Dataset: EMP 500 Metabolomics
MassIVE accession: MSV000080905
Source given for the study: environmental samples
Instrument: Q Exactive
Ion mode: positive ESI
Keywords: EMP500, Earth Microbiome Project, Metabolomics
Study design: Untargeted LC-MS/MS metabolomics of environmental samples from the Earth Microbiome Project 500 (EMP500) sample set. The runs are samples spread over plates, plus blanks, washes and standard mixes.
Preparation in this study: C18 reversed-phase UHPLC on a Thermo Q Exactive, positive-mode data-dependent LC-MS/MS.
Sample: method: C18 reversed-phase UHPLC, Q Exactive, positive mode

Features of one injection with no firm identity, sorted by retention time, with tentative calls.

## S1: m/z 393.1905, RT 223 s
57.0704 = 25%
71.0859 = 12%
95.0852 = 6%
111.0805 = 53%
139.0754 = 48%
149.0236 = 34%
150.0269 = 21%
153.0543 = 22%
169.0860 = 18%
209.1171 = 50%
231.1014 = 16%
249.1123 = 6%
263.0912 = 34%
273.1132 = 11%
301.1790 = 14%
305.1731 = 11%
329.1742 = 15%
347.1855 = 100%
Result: Ion C21H29O7+, likely [M+H]+ of C21H28O7; structure open.
Assigned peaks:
- 57.0704 = C4H9+
- 71.0859 = C5H11+
- 95.0852 = C7H11+
- 111.0805 = C7H11O+
- 139.0754 = C8H11O2+
- 149.0236 = C8H5O3+
- 153.0543 = C8H9O3+
- 169.0860 = C9H13O3+
- 209.1171 = C12H17O3+ loss of C9H12O4
- 231.1014 = C14H15O3+ loss of C7H14O4
- 249.1123 = C14H17O4+ loss of C7H12O3
- 263.0912 = C14H15O5+ loss of C7H14O2
- 273.1132 = C16H17O4+ loss of C5H12O3
- 301.1790 = C19H25O3+ loss of C2H4O4
- 305.1731 = C18H25O4+ loss of C3H4O3
- 329.1742 = C20H25O4+ loss of CH2O2 + H2O
- 347.1855 = C20H27O5+ loss of CH2O2

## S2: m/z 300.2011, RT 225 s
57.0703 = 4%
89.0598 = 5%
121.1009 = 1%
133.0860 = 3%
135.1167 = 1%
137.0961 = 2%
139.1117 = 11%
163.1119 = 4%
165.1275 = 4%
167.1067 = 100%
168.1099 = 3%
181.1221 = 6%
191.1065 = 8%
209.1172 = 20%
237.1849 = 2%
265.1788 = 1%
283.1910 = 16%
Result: Tentative composition C12H30NO7+. Another ion of the same compound would help confirm this.
Assigned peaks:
- 89.0598 = C4H9O2+
- 139.1117 = C9H15O+ loss of C3H15NO6
- 165.1275 = C11H17O+ loss of CH13NO6
- 167.1067 = C10H15O2+ loss of C2H15NO5
- 181.1221 = C11H17O2+ loss of CH13NO5

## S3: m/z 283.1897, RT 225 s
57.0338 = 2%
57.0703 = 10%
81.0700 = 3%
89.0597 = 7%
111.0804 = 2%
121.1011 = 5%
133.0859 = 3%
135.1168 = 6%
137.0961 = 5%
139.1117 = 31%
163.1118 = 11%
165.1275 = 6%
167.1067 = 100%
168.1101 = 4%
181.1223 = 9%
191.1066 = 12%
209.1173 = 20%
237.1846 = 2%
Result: Ion C16H27O4+, likely [M+H]+ of C16H26O4; structure open.
Assigned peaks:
- 57.0703 = C4H9+
- 121.1011 = C9H13+ loss of C7H14O4
- 135.1168 = C10H15+ loss of C6H12O4
- 137.0961 = C9H13O+ loss of C7H14O3
- 139.1117 = C9H15O+ loss of C7H12O3
- 163.1118 = C11H15O+ loss of C5H12O3
- 165.1275 = C11H17O+ loss of C5H10O3
- 167.1067 = C10H15O2+ loss of C6H12O2
- 181.1223 = C11H17O2+ loss of C5H10O2
- 209.1173 = C12H17O3+ loss of C4H10O

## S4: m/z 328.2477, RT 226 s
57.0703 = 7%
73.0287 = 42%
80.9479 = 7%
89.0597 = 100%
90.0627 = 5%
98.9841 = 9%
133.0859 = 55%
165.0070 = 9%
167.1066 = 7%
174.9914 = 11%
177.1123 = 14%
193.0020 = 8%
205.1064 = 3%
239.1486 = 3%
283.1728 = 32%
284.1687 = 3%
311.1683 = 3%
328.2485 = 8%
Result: Ion C18H34NO4+, likely [M+NH4]+ of C18H30O4; structure open.
Assigned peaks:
- 57.0703 = C4H9+
- 73.0287 = C3H5O2+
- 167.1066 = C10H15O2+ loss of C8H19NO2
- 328.2485 = C18H34NO4+ (precursor)

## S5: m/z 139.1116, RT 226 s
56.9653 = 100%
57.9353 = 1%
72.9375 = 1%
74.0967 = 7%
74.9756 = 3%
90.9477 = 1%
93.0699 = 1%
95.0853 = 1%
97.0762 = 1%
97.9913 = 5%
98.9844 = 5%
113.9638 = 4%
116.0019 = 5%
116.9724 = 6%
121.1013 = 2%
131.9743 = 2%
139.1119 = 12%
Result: Ion formula C9H15O+; adduct and structure open. This scan alone may not settle the call. Much of the strong signal is not assigned to this ion.

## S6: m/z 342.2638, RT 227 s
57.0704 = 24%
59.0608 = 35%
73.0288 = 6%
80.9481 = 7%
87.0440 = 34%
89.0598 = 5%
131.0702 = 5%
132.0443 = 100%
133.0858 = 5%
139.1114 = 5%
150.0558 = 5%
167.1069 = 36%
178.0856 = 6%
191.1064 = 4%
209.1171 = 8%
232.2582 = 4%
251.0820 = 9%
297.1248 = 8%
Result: Tentative composition C19H36NO4+. This scan alone may not settle the call.
Assigned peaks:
- 57.0704 = C4H9+
- 73.0288 = C3H5O2+
- 87.0440 = C4H7O2+
- 131.0702 = C6H11O3+
- 132.0443 = C8H6NO+
- 139.1114 = C9H15O+
- 150.0558 = C8H8NO2+ loss of C11H28O2
- 167.1069 = C10H15O2+ loss of C9H21NO2
- 178.0856 = C10H12NO2+ loss of C9H24O2

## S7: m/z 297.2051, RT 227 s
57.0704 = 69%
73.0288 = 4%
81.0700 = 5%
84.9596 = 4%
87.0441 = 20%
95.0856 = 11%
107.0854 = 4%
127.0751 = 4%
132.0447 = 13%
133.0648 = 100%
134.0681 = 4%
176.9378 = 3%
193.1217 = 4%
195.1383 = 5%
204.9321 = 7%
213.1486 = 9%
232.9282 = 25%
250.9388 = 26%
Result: Tentative composition C17H29O4+.
Assigned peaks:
- 57.0704 = C4H9+
- 81.0700 = C6H9+
- 87.0441 = C4H7O2+
- 95.0856 = C7H11+
- 107.0854 = C8H11+ loss of C9H18O4
- 127.0751 = C7H11O2+ loss of C10H18O2
- 133.0648 = C9H9O+ loss of C8H20O3
- 195.1383 = C12H19O2+ loss of C5H10O2
- 213.1486 = C12H21O3+ loss of C5H8O

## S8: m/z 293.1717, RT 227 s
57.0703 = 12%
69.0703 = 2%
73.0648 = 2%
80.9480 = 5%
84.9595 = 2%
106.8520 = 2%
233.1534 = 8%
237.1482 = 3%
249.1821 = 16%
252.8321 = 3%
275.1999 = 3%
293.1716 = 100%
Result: Ion C15H26NaO4+, likely [M+Na]+ of C15H26O4; structure open.
Candidates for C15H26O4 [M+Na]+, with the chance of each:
- Ethylene brassylate, O=C1CCCCCCCCCCCC(=O)OCCO1 0.41
- none of these 0.59
Assigned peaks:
- 57.0703 = C4H9+
- 69.0703 = C5H9+
- 73.0648 = C4H9O+
- 233.1534 = C15H21O2+ loss of H5NaO2
- 237.1482 = C14H21O3+ loss of CH5NaO
- 249.1821 = C14H26NaO2+ loss of CO2
- 293.1716 = C15H26NaO4+ (precursor)

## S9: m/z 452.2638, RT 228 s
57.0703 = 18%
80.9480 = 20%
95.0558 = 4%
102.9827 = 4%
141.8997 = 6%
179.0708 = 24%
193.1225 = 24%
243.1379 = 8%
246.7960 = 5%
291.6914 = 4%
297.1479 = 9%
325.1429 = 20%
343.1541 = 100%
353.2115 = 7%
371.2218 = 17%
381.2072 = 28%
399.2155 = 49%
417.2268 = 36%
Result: Ion C24H38NO7+, likely [M+NH4]+ of C24H34O7; structure open.
Assigned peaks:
- 57.0703 = C4H9+
- 179.0708 = C10H11O3+
- 193.1225 = C12H17O2+
- 243.1379 = C16H19O2+
- 353.2115 = C23H29O3+ loss of CH9NO4
- 371.2218 = C23H31O4+ loss of CH7NO3
- 381.2072 = C24H29O4+ loss of H9NO3
- 399.2155 = C24H31O5+ loss of 2 H2O + NH3
- 417.2268 = C24H33O6+ loss of H2O + NH3

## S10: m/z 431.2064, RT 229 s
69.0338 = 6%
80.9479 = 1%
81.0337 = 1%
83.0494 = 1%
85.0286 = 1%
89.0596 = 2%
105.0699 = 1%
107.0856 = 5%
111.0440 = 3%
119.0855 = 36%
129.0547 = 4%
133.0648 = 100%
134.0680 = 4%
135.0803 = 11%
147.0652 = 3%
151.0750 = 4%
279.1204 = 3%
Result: Tentative composition C24H31O7+.
Assigned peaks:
- 69.0338 = C4H5O+
- 107.0856 = C8H11+
- 119.0855 = C9H11+
- 129.0547 = C6H9O3+
- 133.0648 = C9H9O+
- 135.0803 = C9H11O+
- 151.0750 = C9H11O2+

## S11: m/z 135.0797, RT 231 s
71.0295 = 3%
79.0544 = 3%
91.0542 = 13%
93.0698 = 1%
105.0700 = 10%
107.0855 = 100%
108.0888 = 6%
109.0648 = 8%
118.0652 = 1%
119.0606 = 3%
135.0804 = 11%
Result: Ion C9H11O+, likely [M+H]+ of C9H10O; structure open. Likely class: Benzene and substituted derivatives.
Candidates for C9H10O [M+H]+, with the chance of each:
- 3,4-Dimethylbenzaldehyde, Cc1ccc(C=O)cc1C 0.15
- 2,4-Dimethylbenzaldehyde, Cc1ccc(C=O)c(C)c1 0.07
- 3,5-Dimethylbenzaldehyde, Cc1cc(C)cc(C=O)c1 0.04
- none of these 0.74
Assigned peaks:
- 91.0542 = C7H7+ loss of C2H4O
- 105.0700 = C8H9+ loss of CH2O
- 107.0855 = C8H11+ loss of CO
- 109.0648 = C7H9O+ loss of C2H2
- 135.0804 = C9H11O+ (precursor)

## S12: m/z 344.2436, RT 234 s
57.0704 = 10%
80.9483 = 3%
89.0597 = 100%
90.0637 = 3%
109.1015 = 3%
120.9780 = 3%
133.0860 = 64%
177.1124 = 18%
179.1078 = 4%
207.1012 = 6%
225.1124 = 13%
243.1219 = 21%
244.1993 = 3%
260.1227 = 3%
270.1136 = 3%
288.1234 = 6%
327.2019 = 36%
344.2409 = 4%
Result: Tentative composition C18H34NO5+. This scan alone may not settle the call.
Assigned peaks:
- 57.0704 = C4H9+
- 243.1219 = C12H19O5+ loss of C6H15N
- 344.2409 = C18H34NO5+ (precursor)

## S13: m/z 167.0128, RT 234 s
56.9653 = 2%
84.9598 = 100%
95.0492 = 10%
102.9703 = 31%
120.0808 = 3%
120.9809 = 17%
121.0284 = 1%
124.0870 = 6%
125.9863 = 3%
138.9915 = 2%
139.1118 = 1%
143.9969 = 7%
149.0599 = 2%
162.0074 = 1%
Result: Reads as inorganic or metal-containing ion.

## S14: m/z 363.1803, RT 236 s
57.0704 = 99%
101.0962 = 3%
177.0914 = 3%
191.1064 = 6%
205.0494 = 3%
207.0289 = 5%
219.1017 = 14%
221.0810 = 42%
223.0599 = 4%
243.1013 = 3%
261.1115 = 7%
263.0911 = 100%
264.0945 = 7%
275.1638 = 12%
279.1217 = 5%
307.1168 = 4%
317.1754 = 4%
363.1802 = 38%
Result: Ion C20H27O6+, likely [M+H]+ of C20H26O6; structure open.
Assigned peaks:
- 57.0704 = C4H9+
- 191.1064 = C12H15O2+ loss of C8H12O4
- 207.0289 = C10H7O5+ loss of C10H20O
- 219.1017 = C13H15O3+ loss of C7H12O3
- 221.0810 = C12H13O4+ loss of C8H14O2
- 223.0599 = C11H11O5+ loss of C9H16O
- 261.1115 = C15H17O4+ loss of C5H10O2
- 263.0911 = C14H15O5+ loss of C6H12O
- 275.1638 = C17H23O3+ loss of C3H4O3
- 279.1217 = C15H19O5+ loss of C5H8O
- 307.1168 = C16H19O6+ loss of C4H8
- 317.1754 = C19H25O4+ loss of CH2O2
- 363.1802 = C20H27O6+ (precursor)

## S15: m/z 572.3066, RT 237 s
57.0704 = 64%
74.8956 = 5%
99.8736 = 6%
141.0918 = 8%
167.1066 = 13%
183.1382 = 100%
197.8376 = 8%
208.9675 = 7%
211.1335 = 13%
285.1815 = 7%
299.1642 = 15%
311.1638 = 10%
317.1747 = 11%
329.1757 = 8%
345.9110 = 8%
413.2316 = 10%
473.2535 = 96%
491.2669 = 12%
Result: A weak lead: SQMG 16:1, C25H46O11S, [M+NH4]+. This scan alone may not settle the call.
Assigned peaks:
- 57.0704 = C4H9+
- 141.0918 = C8H13O2+
- 167.1066 = C10H15O2+
- 183.1382 = C11H19O2+
- 211.1335 = C12H19O3+
- 299.1642 = C19H23O3+
- 311.1638 = C20H23O3+
- 491.2669 = C24H43O8S+ loss of CH7NO3

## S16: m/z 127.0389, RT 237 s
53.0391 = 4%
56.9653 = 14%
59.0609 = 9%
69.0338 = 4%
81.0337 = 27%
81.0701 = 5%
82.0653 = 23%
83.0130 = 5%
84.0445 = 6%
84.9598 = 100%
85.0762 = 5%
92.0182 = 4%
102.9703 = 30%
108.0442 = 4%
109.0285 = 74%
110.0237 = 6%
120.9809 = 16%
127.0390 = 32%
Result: Tentative composition C6H7O3+.

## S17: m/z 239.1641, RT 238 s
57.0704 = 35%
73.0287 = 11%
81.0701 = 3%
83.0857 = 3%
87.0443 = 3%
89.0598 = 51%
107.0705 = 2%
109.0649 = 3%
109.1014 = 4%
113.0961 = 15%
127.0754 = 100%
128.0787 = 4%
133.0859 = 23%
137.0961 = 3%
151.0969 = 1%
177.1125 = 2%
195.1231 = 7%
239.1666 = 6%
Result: Ion C14H23O3+, likely [M+H]+ of C14H22O3; structure open.
Assigned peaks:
- 57.0704 = C4H9+ loss of C10H14O3
- 73.0287 = C3H5O2+ loss of C11H18O
- 109.1014 = C8H13+ loss of C6H10O3
- 113.0961 = C7H13O+ loss of C7H10O2
- 127.0754 = C7H11O2+ loss of C7H12O
- 239.1666 = C14H23O3+ (precursor)

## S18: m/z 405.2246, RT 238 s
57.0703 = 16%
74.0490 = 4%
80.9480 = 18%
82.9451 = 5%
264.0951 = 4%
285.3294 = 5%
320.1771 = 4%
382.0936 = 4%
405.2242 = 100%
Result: Tentative composition C21H34NaO6+. Another ion of the same compound would help confirm this.

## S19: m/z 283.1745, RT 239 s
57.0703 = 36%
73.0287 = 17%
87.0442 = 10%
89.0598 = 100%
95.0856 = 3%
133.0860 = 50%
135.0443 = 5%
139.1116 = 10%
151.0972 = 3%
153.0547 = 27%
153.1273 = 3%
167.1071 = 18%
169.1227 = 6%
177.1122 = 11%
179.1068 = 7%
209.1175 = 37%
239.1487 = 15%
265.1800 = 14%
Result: Likely Hexaethylene glycol, OCCOCCOCCOCCOCCOCCO (C12H26O7, [M+H]+).
Candidates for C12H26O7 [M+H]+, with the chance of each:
- Hexaethylene glycol, OCCOCCOCCOCCOCCOCCO 0.78
- none of these 0.22
Assigned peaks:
- 57.0703 = C4H9+
- 73.0287 = C3H5O2+
- 87.0442 = C4H7O2+ loss of C8H20O5
- 89.0598 = C4H9O2+ (*CCOCCO)
- 133.0860 = C6H13O3+ (*CCOCCOCCO)
- 135.0443 = C8H7O2+ loss of C4H20O5
- 139.1116 = C9H15O+ loss of C3H12O6
- 153.0547 = C8H9O3+ loss of C4H18O4
- 167.1071 = C10H15O2+ loss of C2H12O5
- 169.1227 = C10H17O2+ loss of C2H10O5
- 177.1122 = C8H17O4+ (*CCOCCOCCOCCO)
- 179.1068 = C11H15O2+ loss of CH12O5
- 239.1487 = C10H23O6+ loss of C2H4O

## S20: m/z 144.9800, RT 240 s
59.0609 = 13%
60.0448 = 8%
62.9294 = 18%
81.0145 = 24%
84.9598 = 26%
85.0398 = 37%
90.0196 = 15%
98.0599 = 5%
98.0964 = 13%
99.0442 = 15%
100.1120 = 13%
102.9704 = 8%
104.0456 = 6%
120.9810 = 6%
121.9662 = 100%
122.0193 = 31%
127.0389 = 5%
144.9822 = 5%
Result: Precursor loses C2H4O2 to 84.9598. No formula scored well. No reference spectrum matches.

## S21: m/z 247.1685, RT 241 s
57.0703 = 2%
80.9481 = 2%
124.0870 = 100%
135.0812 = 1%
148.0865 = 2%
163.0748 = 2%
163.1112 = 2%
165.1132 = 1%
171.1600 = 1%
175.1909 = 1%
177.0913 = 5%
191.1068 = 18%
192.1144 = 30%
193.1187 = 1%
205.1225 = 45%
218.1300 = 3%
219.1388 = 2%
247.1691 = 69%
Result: Ion formula C16H23O2+; adduct and structure open.

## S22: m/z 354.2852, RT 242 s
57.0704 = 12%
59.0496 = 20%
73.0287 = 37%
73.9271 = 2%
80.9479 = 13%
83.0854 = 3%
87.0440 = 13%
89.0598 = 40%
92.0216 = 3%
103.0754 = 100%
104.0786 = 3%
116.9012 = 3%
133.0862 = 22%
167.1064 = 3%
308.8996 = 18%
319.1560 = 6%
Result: Ion C17H40NO6+, likely [M+NH4]+ of C17H36O6; structure open. Likely class: Organooxygen compounds. This scan alone may not settle the call.
Candidates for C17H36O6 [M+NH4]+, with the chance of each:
- CCCCOCCOCCOCOCCOCCOCCCC 0.38
- none of these 0.62
Assigned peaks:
- 57.0704 = C4H9+
- 59.0496 = C3H7O+
- 73.0287 = C3H5O2+
- 87.0440 = C4H7O2+
- 89.0598 = C4H9O2+
- 103.0754 = C5H11O2+
- 133.0862 = C6H13O3+

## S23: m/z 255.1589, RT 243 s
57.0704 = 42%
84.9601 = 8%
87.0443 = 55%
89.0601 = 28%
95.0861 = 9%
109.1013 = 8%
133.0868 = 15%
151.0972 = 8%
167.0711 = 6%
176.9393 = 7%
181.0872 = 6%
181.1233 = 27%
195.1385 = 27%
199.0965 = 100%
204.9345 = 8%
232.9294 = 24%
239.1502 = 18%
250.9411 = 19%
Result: Ion C14H23O4+, likely [M+H]+ of C14H22O4; structure open.
Assigned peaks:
- 57.0704 = C4H9+ loss of C10H14O4
- 87.0443 = C4H7O2+ loss of C10H16O2
- 95.0861 = C7H11+ loss of C7H12O4
- 109.1013 = C8H13+ loss of C6H10O4
- 151.0972 = C6H15O4+ loss of C8H8
- 167.0711 = C9H11O3+ loss of C5H12O
- 181.1233 = C11H17O2+ loss of C3H6O2
- 195.1385 = C12H19O2+ loss of C2H4O2
- 199.0965 = C10H15O4+ loss of C4H8

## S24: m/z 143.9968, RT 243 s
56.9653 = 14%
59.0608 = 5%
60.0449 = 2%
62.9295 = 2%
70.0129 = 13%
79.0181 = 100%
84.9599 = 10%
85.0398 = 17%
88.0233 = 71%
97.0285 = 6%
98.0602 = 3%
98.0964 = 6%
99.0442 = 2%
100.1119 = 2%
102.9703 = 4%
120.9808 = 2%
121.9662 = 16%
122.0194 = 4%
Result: Small ions: 79.0181 C5H3O+. No formula scored well. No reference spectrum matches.

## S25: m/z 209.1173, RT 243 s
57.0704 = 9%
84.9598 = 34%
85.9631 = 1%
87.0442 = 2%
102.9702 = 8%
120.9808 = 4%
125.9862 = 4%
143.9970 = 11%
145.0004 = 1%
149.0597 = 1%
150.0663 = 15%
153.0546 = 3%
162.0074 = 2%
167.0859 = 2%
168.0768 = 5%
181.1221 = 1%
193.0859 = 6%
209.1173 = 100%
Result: Tentative composition C12H17O3+. This scan alone may not settle the call.
